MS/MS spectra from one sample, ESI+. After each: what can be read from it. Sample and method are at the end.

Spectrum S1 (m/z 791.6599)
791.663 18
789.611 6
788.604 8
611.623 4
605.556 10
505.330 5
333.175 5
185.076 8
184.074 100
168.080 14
Probably PC O-36:1, C44H88NO7P, as [M+NH4]+. This scan alone may not settle the call. Confidence 0.70. RT = 9.4 min.
Peak formulas, by exact mass: 791.663 = C44H92N2O7P+ (precursor); 184.074 = C5H15NO4P+; 168.080 = C5H15NO3P+

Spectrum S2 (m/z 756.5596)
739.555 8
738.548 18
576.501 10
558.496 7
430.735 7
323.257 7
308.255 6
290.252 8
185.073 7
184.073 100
Likely formula C42H78NO8P ([M+H]+, ion C42H79NO8P+). Likely class: Glycerophospholipids. This scan alone may not settle the call. Confidence 0.75. RT = 8.8 min.
Peak formulas, by exact mass: 738.548 = C42H77NO7P+ (H2O lost); 576.501 = C36H66NO4+; 323.257 = C20H35O3+; 184.073 = C5H15NO4P+

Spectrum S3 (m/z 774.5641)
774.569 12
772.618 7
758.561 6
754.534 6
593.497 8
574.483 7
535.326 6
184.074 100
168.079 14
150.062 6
Likely formula C42H80NO9P ([M+H]+, ion C42H81NO9P+). Likely class: Glycerophospholipids. Confidence 0.83. RT = 9.3 min.
Peak formulas, by exact mass: 774.569 = C42H81NO9P+ (precursor); 574.483 = C36H64NO4+; 184.074 = C5H15NO4P+; 168.079 = C5H15NO3P+

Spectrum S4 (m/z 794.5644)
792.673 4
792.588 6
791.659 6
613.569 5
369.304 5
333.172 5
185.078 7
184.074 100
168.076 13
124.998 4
Likely formula C45H80NO8P ([M+H]+, ion C45H81NO8P+). Confidence 0.75. RT = 9.3 min.
Peak formulas, by exact mass: 333.172 = C19H25O5+; 184.074 = C5H15NO4P+

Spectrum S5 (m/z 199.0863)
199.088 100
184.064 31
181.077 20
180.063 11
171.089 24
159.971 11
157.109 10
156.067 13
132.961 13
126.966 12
Likely formula C12H10N2O ([M+H]+, ion C12H11N2O+). RT = 2.9 min

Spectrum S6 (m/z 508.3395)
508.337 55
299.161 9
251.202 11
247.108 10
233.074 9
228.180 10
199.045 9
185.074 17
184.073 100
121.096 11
Ion formula probably C25H51NO7P+. Likely class: Glycerophospholipids. Confidence 0.84. RT = 7.3 min.
Peak formulas, by exact mass: 299.161 = C12H28O6P+; 251.202 = C16H27O2+; 184.073 = C5H15NO4P+

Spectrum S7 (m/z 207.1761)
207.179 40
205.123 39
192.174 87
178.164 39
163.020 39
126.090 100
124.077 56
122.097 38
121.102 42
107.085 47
Low-mass fragments fit 121.102 C9H13+. No confident formula. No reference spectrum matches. RT = 5.6 min

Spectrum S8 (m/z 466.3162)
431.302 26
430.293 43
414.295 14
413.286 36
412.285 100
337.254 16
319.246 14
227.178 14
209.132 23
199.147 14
[M+H]+ of C26H43NO6, probably glycocholic acid, CC(CCC(=O)NCC(=O)O)C1CCC2C3C(O)CC4CC(O)CCC4(C)C3CC(O)C12C. Likely class: Steroids and steroid derivatives. Confidence 0.87. RT = 5.0 min.
Peak formulas, by exact mass: 430.293 = C26H40NO4+ (2 H2O lost); 412.285 = C26H38NO3+ (3 H2O lost); 337.254 = C24H33O+; 227.178 = C17H23+; 209.132 = C16H17+
Possible structures for C26H43NO6 [M+H]+ (probability): 0.87 glycocholic acid, CC(CCC(=O)NCC(=O)O)C1CCC2C3C(O)CC4CC(O)CCC4(C)C3CC(O)C12C; 0.13 something else

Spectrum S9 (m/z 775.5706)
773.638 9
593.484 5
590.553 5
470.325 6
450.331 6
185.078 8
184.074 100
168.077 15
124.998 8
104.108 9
Ion formula probably C45H80N2O6P+. Confidence 0.65. RT = 9.1 min.
Peak formulas, by exact mass: 590.553 = C38H72NO3+; 184.074 = C5H15NO4P+; 168.077 = C5H15NO3P+; 124.998 = C4HN2O3+; 104.108 = C5H14NO+

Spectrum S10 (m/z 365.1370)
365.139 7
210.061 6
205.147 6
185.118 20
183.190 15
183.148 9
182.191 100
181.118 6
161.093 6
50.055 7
Candidate ion formulas, none certain: C14H25N2O7S+ (75% of fragment height). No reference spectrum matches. RT = 4.1 min

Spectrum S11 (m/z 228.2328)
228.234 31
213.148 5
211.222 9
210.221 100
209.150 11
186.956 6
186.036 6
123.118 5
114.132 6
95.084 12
Likely formula C14H29NO ([M+H]+, ion C14H30NO+). Confidence 0.75. RT = 5.9 min.
Peak formulas, by exact mass: 228.234 = C14H30NO+ (precursor); 210.221 = C14H28N+ (H2O lost); 123.118 = C9H15+

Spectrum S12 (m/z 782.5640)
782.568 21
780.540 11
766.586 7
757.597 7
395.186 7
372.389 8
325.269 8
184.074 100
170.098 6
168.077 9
Probably PC 36:4, C44H80NO8P, as [M+H]+. Confidence 0.75. RT = 9.3 min.
Peak formulas, by exact mass: 782.568 = C44H81NO8P+ (precursor); 184.074 = C5H15NO4P+; 170.098 = C12H12N+

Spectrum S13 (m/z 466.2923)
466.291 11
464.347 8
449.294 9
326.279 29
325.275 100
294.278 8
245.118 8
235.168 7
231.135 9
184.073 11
The ion is C22H45NO7P+. Likely class: Glycerophospholipids. This scan alone may not settle the call. Confidence 0.97. RT = 7.2 min.
Peak formulas, by exact mass: 466.291 = C22H45NO7P+ (precursor); 325.275 = C20H37O3+; 294.278 = C19H36NO+; 245.118 = C15H17O3+; 184.073 = C5H15NO4P+

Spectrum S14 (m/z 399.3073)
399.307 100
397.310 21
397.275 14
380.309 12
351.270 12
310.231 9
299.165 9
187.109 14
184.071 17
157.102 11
Low-mass fragments fit 157.102 C12H13+. No confident formula. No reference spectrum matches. RT = 8.9 min

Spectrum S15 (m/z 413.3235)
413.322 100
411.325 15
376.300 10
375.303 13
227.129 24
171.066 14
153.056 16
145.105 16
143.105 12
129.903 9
No confident formula. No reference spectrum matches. RT = 9.2 min

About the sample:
Sample origin: Tunicata
Mass spectrometer: Bruker Maxis qTOF
Preparation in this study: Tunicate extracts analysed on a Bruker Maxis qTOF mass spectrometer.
Setting: South Africa marine collection
Method: Bruker Maxis qTOF
Material: tunicate extract
Study: South African Tunicate Collection
Accession: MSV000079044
